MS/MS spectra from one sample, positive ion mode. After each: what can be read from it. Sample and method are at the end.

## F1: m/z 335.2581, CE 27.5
335.258:100[C21H35O3+ (precursor)] 67.055:66[C5H7+] 81.071:65[C6H9+] 95.086:50[C7H11+] 93.071:40[C7H9+] 79.055:35[C6H7+] 109.102:21[C8H13+] 107.086:20[C8H11+] 57.034:19[C3H5O+] 91.055:19[C7H7+] 121.102:18[C9H13+] 69.071:17[C5H9+] 55.055:16[C4H7+] 105.070:12[C8H9+] 135.117:12[C10H15+] 119.086:9[C9H11+] 133.101:7[C10H13+] 123.117:7[C9H15+]
Interpretation: A weak lead: MG 18:3, C21H36O4, [M+H-H2O]+.

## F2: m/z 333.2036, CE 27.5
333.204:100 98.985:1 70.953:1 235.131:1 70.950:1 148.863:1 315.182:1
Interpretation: Ion C18H30NaO4+, likely [M+Na]+ of C18H30O4; structure open.

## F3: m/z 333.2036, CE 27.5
333.204:100[C18H30NaO4+ (precursor)] 315.194:6[C18H28NaO3+ loss of H2O] 247.131:3[C13H20NaO3+ loss of C5H10O] 257.124:2 98.985:1 239.114:1 70.954:1 79.055:1[C6H7+] 81.071:1[C6H9+] 201.098:1 67.055:1[C5H7+] 105.070:1[C8H9+] 227.113:1 90.019:1 81.085:1 93.071:1[C7H9+] 107.086:1[C8H11+] 202.793:1
Interpretation: Ion formula probably C18H30NaO4+.

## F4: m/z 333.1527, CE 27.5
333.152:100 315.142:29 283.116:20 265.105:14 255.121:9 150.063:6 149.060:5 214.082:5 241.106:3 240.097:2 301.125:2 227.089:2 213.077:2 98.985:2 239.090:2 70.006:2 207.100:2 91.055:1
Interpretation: Losses from the precursor: H2O to 315.142. Low-mass fragments fit 91.055 C7H7+. Candidate ion formulas, none certain: C13H26NaO8+, score 0.45. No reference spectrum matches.

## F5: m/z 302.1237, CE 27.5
140.071:100[C7H10NO2+] 182.082:61[C9H12NO3+] 85.029:44[C4H5O2+] 164.071:44[C9H10NO2+] 95.050:44[C6H7O+] 137.060:41[C8H9O2+] 112.076:35[C6H10NO+] 97.029:34[C5H5O2+] 67.055:28[C5H7+] 284.130:16 69.034:15[C4H5O+] 69.071:13[C5H9+] 84.081:13[C5H10N+] 72.082:13[C4H10N+] 206.080:13 161.060:12[C10H9O2+] 143.049:11[C10H7O+] 179.086:11
Interpretation: Ion C13H20NO7+, likely [M+H]+ of C13H19NO7; structure open.
Structure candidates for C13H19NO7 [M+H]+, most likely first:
  0.39 CCC1=C(C)C(=O)N(C2OC(CO)C(O)C(O)C2O)C1=O
  0.61 not listed

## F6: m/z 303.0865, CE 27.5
303.086:100[C16H15O6+ (precursor)] 285.076:76[C16H13O5+ loss of H2O] 137.060:71[C8H9O2+] 151.039:60[C8H7O3+] 179.034:44[C9H7O4+] 123.044:33[C7H7O2+] 177.055:28[C10H9O3+] 149.060:26[C9H9O2+] 153.055:21[C8H9O3+] 121.065:19[C8H9O+] 127.039:18[C6H7O3+] 153.019:12[C7H5O4+] 229.087:9[C14H13O3+ loss of C2H2O3] 275.091:8[C15H15O5+ loss of CO] 270.053:7 125.060:7[C7H9O2+] 109.065:6[C7H9O+] 242.057:6
Interpretation: Tentatively ferreirin, COc1ccc(C2COc3cc(O)cc(O)c3C2=O)c(O)c1 or a related isomer (C16H14O6, [M+H]+).
Structure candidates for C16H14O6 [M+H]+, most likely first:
  0.15 ferreirin, COc1ccc(C2COc3cc(O)cc(O)c3C2=O)c(O)c1
  0.85 not listed

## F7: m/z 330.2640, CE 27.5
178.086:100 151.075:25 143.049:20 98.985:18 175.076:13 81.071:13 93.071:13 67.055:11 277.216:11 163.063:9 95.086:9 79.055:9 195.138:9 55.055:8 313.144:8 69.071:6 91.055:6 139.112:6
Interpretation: Ion C18H36NO4+, likely [M+NH4]+ of C18H32O4; structure open.

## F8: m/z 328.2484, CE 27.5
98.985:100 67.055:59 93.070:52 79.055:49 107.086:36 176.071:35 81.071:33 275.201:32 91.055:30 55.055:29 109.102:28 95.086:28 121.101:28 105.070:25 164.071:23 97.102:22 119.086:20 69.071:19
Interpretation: Low-mass fragments fit 121.101 C9H13+, 119.086 C9H11+, 109.102 C8H13+, 107.086 C8H11+, 105.070 C8H9+, 97.102 C7H13+, 95.086 C7H11+, 93.070 C7H9+, 91.055 C7H7+, 81.071 C6H9+, 79.055 C6H7+. Often a marker: 91.055 (benzyl or tropylium); isomers are possible. No formula scored well. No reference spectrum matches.

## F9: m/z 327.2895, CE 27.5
98.985:100 95.086:30[C7H11+] 81.071:24[C6H9+] 109.102:14[C8H13+] 174.992:14 93.071:14[C7H9+] 69.071:13[C5H9+] 273.258:12[C20H33+ loss of 3 H2O] 67.055:11[C5H7+] 107.086:10[C8H11+] 83.086:8[C6H11+] 147.117:8[C11H15+] 105.070:8[C8H9+] 121.101:8[C9H13+] 57.071:8[C4H9+] 79.055:8[C6H7+] 55.055:7[C4H7+] 119.086:7[C9H11+]
Interpretation: Ion C20H39O3+, likely [M+H]+ of C20H38O3; structure open.

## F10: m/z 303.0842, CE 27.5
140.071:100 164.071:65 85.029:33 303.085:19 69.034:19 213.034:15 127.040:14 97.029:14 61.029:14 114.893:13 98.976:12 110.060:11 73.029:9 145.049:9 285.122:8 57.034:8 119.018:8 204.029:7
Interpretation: Low-mass fragments fit 140.071 C7H10NO2+, 127.040 C6H7O3+, 110.060 C6H8NO+, 97.029 C5H5O2+, 85.029 C4H5O2+, 73.029 C3H5O2+. No formula scored well. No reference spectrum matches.

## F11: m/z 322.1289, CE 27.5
322.129:100[C16H20NO6+ (precursor)] 155.086:12[C12H11+] 129.070:10[C10H9+] 181.065:10[C13H9O+] 153.070:10[C12H9+] 227.071:8[C14H11O3+ loss of C2H9NO3] 209.060:7[C14H9O2+] 180.081:7[C13H10N+] 115.055:7[C9H7+] 141.070:6[C11H9+] 183.081:5[C13H11O+] 84.045:4[C4H6NO+] 171.080:4[C12H11O+] 128.062:3[C10H8+•] 199.075:3[C13H11O2+] 208.077:3[C14H10NO+] 143.086:3[C11H11+] 198.092:3[C13H12NO+]
Interpretation: Ion formula probably C16H20NO6+.

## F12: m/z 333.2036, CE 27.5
333.204:100[C18H30NaO4+ (precursor)] 98.985:3 315.180:1 195.099:1[C9H16NaO3+] 176.989:1
Interpretation: Ion formula probably C18H30NaO4+.

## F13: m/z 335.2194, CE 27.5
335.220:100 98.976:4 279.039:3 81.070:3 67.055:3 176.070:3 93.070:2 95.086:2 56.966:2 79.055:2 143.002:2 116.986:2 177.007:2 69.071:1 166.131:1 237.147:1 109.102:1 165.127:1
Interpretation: Ion formula probably C18H32NaO4+. The call may need more than this one scan.

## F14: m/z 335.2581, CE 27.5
335.258:100[C21H35O3+ (precursor)] 67.055:66[C5H7+] 81.071:56[C6H9+] 95.086:49[C7H11+] 93.071:35[C7H9+] 79.055:30[C6H7+] 107.086:19[C8H11+] 109.102:18[C8H13+] 121.101:14[C9H13+] 57.034:14[C3H5O+] 55.055:14[C4H7+] 69.071:13[C5H9+] 91.055:13[C7H7+] 135.117:9[C10H15+] 105.071:8[C8H9+] 261.221:8[C18H29O+ loss of C3H6O2] 119.086:7[C9H11+] 123.117:7[C9H15+]
Interpretation: A weak lead: MG 18:3, C21H36O4, [M+H-H2O]+.

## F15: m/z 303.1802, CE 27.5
183.029:100 168.005:42 81.071:37[C6H9+] 147.117:37[C11H15+] 285.170:30[C15H25O5+ loss of H2O] 267.159:30[C15H23O4+ loss of 2 H2O] 186.016:20 165.128:20[C11H17O+] 105.070:15[C8H9+] 137.060:15[C8H9O2+] 119.086:15[C9H11+] 91.055:14[C7H7+] 123.117:13[C9H15+] 147.044:12[C9H7O2+] 67.055:11[C5H7+] 95.086:10[C7H11+] 121.102:10[C9H13+] 69.071:9[C5H9+]
Interpretation: Ion C15H27O6+, likely [M+H]+ of C15H26O6; structure open.

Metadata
Study organism: Erythrina variegata
MS platform: Q Exactive
Data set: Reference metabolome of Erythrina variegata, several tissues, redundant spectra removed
